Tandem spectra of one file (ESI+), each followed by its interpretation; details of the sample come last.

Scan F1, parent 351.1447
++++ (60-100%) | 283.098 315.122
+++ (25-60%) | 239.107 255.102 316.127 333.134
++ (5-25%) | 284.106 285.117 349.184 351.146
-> Ion C18H23O7+, likely [M+H]+ of C18H22O7; structure open. A better scan would help confirm this. Estimated probability 0.71. Elutes at 2.3 min.
Peak formulas, by exact mass: m/z 239.107 C16H15O2+; m/z 255.102 C16H15O3+; m/z 283.098 C17H15O4+; m/z 315.122 C18H19O5+; m/z 333.134 C18H21O6+; m/z 351.146 C18H23O7+ precursor

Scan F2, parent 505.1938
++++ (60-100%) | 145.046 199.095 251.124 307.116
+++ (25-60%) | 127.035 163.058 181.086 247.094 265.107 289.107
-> Ion C22H33O13+, likely [M+H]+ of C22H32O13; structure open. Estimated probability 0.77. Elutes at 2.4 min.
Peak formulas, by exact mass: m/z 163.058 C6H11O5+; m/z 181.086 C10H13O3+; m/z 199.095 C10H15O4+; m/z 247.094 C14H15O4+; m/z 251.124 C14H19O4+; m/z 265.107 C14H17O5+; m/z 307.116 C16H19O6+

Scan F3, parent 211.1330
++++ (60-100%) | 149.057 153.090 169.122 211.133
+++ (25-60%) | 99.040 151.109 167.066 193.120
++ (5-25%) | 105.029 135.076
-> The ion is C12H19O3+. Elutes at 2.4 min.

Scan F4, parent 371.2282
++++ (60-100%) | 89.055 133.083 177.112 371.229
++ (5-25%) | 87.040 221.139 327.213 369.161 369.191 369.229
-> The ion is C16H35O9+. A better scan would help confirm this. Much of the strong signal is not assigned to this ion. Elutes at 2.4 min.

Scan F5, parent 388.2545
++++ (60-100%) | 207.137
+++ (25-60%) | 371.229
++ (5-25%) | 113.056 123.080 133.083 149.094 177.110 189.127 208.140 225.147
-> Likely Octaethylene glycol, OCCOCCOCCOCCOCCOCCOCCOCCO (C16H34O9, [M+NH4]+). Class: Organooxygen compounds. Estimated probability 0.80. Elutes at 2.4 min.
Peak formulas, by exact mass: m/z 123.080 C8H11O+; m/z 149.094 C10H13O+; m/z 177.110 C8H17O4+ (piece *CCOCCOCCOCCO); m/z 189.127 C13H17O+; m/z 207.137 C13H19O2+; m/z 225.147 C13H21O3+; m/z 371.229 C16H35O9+
Candidates for C16H34O9 [M+NH4]+, with the chance of each: Octaethylene glycol, OCCOCCOCCOCCOCCOCCOCCOCCO, p=0.80; something else, p=0.20

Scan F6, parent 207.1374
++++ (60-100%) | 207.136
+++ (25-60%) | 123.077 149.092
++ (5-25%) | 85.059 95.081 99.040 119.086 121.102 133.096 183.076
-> The ion is C13H19O2+. A better scan would help confirm this. Much of the strong signal is not assigned to this ion. Elutes at 2.4 min.

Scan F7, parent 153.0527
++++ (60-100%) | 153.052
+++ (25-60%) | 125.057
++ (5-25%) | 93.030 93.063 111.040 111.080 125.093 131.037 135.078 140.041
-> Best ion formula, uncertain: C6H10NaO3+. Estimated probability 0.52. Elutes at 2.4 min.
Peak formulas, by exact mass: m/z 93.030 C4H6NaO+; m/z 111.040 C4H8NaO2+; m/z 125.057 C5H10NaO2+; m/z 153.052 C6H10NaO3+ precursor

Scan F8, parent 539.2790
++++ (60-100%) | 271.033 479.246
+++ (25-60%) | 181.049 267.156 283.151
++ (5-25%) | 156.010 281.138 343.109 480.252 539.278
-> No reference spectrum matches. Ranked ion formulas (unconfirmed): C27H43N2O7S+ (95% of fragment height). Elutes at 2.4 min.

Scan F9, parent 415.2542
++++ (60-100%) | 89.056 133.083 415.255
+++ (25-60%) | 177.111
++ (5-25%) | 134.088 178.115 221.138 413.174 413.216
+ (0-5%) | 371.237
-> The ion is C18H39O10+. A better scan would help confirm this. Much of the strong signal is not assigned to this ion. Elutes at 2.4 min.

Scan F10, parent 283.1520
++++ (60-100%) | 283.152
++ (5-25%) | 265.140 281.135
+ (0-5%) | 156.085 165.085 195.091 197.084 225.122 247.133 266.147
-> Best ion formula, uncertain: C15H23O5+. A better scan would help confirm this. Estimated probability 0.78. Elutes at 2.5 min.
Peak formulas, by exact mass: m/z 247.133 C15H19O3+; m/z 265.140 C15H21O4+; m/z 283.152 C15H23O5+ precursor
Candidates for C15H22O5 [M+H]+, with the chance of each: artemisinin, CC1CCC2C(C)C(=O)OC3OC4(C)CCC1C32OO4, p=0.11; 11-O-debenzoyltashironin, CC1CCC2(O)C13CC(=O)C1(C)C(O)(OCC21C)C3O, p=0.05; C=C1C(O)OC2OC3(C)CCC4C(C)CCC1C24OO3, p=0.04; something else, p=0.80

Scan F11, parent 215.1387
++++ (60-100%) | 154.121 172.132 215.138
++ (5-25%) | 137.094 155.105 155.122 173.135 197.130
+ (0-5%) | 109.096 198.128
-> [M+H]+ of C10H18N2O3; a weak lead is Dethiobiotin, CC1NC(=O)NC1CCCCCC(=O)O or something close to it. Estimated probability 0.50. Elutes at 2.5 min.
Peak formulas, by exact mass: m/z 137.094 C9H13O+; m/z 154.121 C9H16NO+; m/z 155.105 C9H15O2+; m/z 172.132 C9H18NO2+; m/z 215.138 C10H19N2O3+ precursor
Candidates for C10H18N2O3 [M+H]+, with the chance of each: Dethiobiotin, CC1NC(=O)NC1CCCCCC(=O)O, p=0.39; 2-[1-[(carbamoylamino)methyl]cyclohexyl]acetic acid, NC(=O)NCC1(CC(=O)O)CCCCC1, p=0.16; something else, p=0.45

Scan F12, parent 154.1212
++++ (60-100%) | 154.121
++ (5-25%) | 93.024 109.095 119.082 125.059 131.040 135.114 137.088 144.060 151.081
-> The ion is C9H16NO+. Possibly formed in the source. Elutes at 2.5 min.

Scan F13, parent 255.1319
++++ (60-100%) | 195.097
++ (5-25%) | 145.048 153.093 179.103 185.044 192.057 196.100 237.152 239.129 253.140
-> Best ion formula, uncertain: C12H19N2O4+. Possibly formed in the source. Much of the strong signal is not assigned to this ion. Elutes at 2.5 min.

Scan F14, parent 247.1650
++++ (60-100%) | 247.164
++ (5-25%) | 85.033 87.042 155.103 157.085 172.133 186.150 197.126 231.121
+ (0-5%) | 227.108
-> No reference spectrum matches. Formula: undetermined. Precursor loses C2H5NO2 to 172.133. Elutes at 2.5 min.

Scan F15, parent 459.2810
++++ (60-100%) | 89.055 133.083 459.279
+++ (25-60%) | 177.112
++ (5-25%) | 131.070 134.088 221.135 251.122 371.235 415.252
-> The ion is C20H43O11+. A better scan would help confirm this. Much of the strong signal is not assigned to this ion. Elutes at 2.5 min.

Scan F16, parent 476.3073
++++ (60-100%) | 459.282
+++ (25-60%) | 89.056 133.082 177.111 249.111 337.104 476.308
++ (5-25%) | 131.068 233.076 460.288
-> Likely decaethylene glycol, OCCOCCOCCOCCOCCOCCOCCOCCOCCOCCO (C20H42O11, [M+NH4]+). Elutes at 2.5 min.

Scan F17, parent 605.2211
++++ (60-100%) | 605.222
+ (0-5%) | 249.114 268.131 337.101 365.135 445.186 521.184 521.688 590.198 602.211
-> Best ion formula, uncertain: C28H38NaO13+. A better scan would help confirm this. Estimated probability 0.84. Elutes at 2.5 min.
Peak formulas, by exact mass: m/z 337.101 C18H18NaO5+; m/z 365.135 C20H22NaO5+; m/z 605.222 C28H38NaO13+ precursor

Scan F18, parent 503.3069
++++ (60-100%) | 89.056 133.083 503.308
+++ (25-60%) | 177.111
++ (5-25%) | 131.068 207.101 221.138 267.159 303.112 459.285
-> The ion is C22H47O12+. A better scan would help confirm this. Much of the strong signal is not assigned to this ion. Elutes at 2.6 min.

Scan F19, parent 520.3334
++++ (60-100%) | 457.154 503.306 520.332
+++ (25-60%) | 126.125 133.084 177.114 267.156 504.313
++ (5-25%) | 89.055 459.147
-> Best ion formula, uncertain: C22H50NO12+. Estimated probability 0.61. Elutes at 2.6 min.
Peak formulas, by exact mass: m/z 133.084 C6H13O3+; m/z 267.156 C15H23O4+; m/z 503.306 C22H47O12+; m/z 520.332 C22H50NO12+ precursor

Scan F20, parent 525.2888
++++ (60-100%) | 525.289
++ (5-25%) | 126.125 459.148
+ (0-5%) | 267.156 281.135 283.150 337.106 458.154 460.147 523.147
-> Best ion formula, uncertain: C22H46NaO12+. Another ion of the same compound would help confirm this. Elutes at 2.6 min.

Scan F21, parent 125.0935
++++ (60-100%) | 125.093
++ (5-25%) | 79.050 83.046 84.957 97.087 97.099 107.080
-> Best ion formula, uncertain: C6H14NaO+. A better scan would help confirm this. Elutes at 2.6 min.

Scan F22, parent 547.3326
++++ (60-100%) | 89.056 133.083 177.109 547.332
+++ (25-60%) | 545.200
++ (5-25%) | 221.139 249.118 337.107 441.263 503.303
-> The ion is C24H51O13+. A better scan would help confirm this. Much of the strong signal is not assigned to this ion. Elutes at 2.6 min.

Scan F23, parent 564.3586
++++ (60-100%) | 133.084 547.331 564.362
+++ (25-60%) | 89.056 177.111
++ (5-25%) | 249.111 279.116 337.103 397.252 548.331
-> Likely dodecaethylene glycol, OCCOCCOCCOCCOCCOCCOCCOCCOCCOCCOCCOCCO (C24H50O13, [M+NH4]+). Estimated probability 0.85. Elutes at 2.6 min.
Peak formulas, by exact mass: m/z 133.084 C6H13O3+ (piece *CCOCCOCCO); m/z 177.111 C8H17O4+ (piece *CCOCCOCCOCCO); m/z 249.111 C14H17O4+; m/z 547.331 C24H51O13+; m/z 564.362 C24H54NO13+ precursor
Candidates for C24H50O13 [M+NH4]+, with the chance of each: dodecaethylene glycol, OCCOCCOCCOCCOCCOCCOCCOCCOCCOCCOCCOCCO, p=0.85; something else, p=0.15

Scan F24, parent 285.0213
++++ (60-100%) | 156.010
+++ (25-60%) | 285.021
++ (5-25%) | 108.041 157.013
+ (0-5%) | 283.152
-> Likely Sulfachloropyridazine, Nc1ccc(S(=O)(=O)Nc2ccc(Cl)nn2)cc1 (C10H9ClN4O2S, [M+H]+). Class: Benzene and substituted derivatives. Estimated probability 0.90. Elutes at 2.6 min.
Peak formulas, by exact mass: m/z 156.010 C6H6NO2S+ (piece *S(=O)(=O)c1ccc(N)cc1); m/z 285.021 C10H10ClN4O2S+ precursor
Candidates for C10H9ClN4O2S [M+H]+, with the chance of each: Sulfachloropyridazine, Nc1ccc(S(=O)(=O)Nc2ccc(Cl)nn2)cc1, p=0.90; Sulfaclozine, Nc1ccc(S(=O)(=O)Nc2cncc(Cl)n2)cc1, p=0.04; something else, p=0.06

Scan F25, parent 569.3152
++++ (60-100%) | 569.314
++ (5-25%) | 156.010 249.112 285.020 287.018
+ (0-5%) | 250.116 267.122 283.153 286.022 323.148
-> Likely dodecaethylene glycol, OCCOCCOCCOCCOCCOCCOCCOCCOCCOCCOCCOCCO (C24H50O13, [M+Na]+). Another ion of the same compound would help confirm this. Estimated probability 0.75. Elutes at 2.6 min.
Peak formulas, by exact mass: m/z 249.112 C14H17O4+; m/z 267.122 C14H19O5+; m/z 283.153 C15H23O5+; m/z 569.314 C24H50NaO13+ precursor

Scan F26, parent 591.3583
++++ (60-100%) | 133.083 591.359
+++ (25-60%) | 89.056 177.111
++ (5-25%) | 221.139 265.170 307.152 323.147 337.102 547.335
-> Best ion formula, uncertain: C26H55O14+. A better scan would help confirm this. Elutes at 2.7 min.

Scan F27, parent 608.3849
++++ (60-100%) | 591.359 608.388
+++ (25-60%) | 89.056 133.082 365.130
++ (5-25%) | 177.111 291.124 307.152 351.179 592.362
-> The ion is C26H58NO14+. A better scan would help confirm this. Elutes at 2.7 min.

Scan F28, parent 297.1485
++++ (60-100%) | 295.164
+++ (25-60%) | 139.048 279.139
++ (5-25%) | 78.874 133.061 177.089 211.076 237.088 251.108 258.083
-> Best ion formula, uncertain: C19H21O3+. Elutes at 2.7 min.

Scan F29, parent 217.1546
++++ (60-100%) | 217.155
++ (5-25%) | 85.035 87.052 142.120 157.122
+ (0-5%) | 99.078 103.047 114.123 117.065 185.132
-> Ion C10H21N2O3+, likely [M+H]+ of C10H20N2O3; structure open. Elutes at 2.7 min.

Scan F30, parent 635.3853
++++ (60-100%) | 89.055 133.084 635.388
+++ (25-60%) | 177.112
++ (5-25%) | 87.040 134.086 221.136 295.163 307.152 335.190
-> Likely HO-PEG14-OH, OCCOCCOCCOCCOCCOCCOCCOCCOCCOCCOCCOCCOCCOCCO (C28H58O15, [M+H]+). Estimated probability 0.82. Elutes at 2.7 min.
Peak formulas, by exact mass: m/z 133.084 C6H13O3+ (piece *CCOCCOCCO); m/z 177.112 C8H17O4+ (piece *CCOCCOCCOCCO); m/z 221.136 C10H21O5+ (piece *CCOCCOCCOCCOCCO); m/z 307.152 C17H23O5+; m/z 635.388 C28H59O15+ precursor
Candidates for C28H58O15 [M+H]+, with the chance of each: HO-PEG14-OH, OCCOCCOCCOCCOCCOCCOCCOCCOCCOCCOCCOCCOCCOCCO, p=0.82; something else, p=0.18

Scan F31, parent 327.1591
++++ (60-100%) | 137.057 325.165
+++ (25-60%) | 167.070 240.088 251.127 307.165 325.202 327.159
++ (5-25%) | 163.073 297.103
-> The ion is C20H23O4+. A better scan would help confirm this. Much of the strong signal is not assigned to this ion. Elutes at 2.7 min.

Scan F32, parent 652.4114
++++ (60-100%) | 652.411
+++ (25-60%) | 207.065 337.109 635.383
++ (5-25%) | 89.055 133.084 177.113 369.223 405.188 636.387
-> Best ion formula, uncertain: C28H62NO15+. A better scan would help confirm this. Estimated probability 0.72. Elutes at 2.7 min.
Peak formulas, by exact mass: m/z 133.084 C6H13O3+; m/z 207.065 C11H11O4+; m/z 635.383 C28H59O15+; m/z 652.411 C28H62NO15+ precursor

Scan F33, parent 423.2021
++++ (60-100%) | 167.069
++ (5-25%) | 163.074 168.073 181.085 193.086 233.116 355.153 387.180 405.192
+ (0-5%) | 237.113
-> Tentatively 5,5'-Dimethoxysecoisolariciresinol, COc1cc(CC(CO)C(CO)Cc2cc(OC)c(O)c(OC)c2)cc(OC)c1O (C22H30O8, [M+H]+). Class: Dibenzylbutane lignans. Estimated probability 0.58. Elutes at 2.7 min.
Peak formulas, by exact mass: m/z 163.074 C10H11O2+; m/z 167.069 C9H11O3+; m/z 181.085 C10H13O3+; m/z 193.086 C11H13O3+; m/z 233.116 C14H17O3+; m/z 237.113 C13H17O4+; m/z 355.153 C21H23O5+; m/z 387.180 C22H27O6+; m/z 405.192 C22H29O7+
Candidates for C22H30O8 [M+H]+, with the chance of each: 5,5'-Dimethoxysecoisolariciresinol, COc1cc(CC(CO)C(CO)Cc2cc(OC)c(O)c(OC)c2)cc(OC)c1O, p=0.58; something else, p=0.42

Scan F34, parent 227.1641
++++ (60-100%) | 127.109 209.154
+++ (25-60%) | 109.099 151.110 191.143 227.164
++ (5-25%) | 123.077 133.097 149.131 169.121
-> Ion C13H23O3+, likely [M+H]+ of C13H22O3; structure open. A better scan would help confirm this. Estimated probability 0.89. Elutes at 2.7 min.
Peak formulas, by exact mass: m/z 149.131 C11H17+; m/z 151.110 C10H15O+; m/z 169.121 C10H17O2+; m/z 191.143 C13H19O+; m/z 209.154 C13H21O2+; m/z 227.164 C13H23O3+ precursor

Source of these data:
Organism or sample type: Homo sapiens
Mass spectrometer: maXis
This injection: clinical group: healthy; material: skin
Dataset: DrugMetabolism
Repository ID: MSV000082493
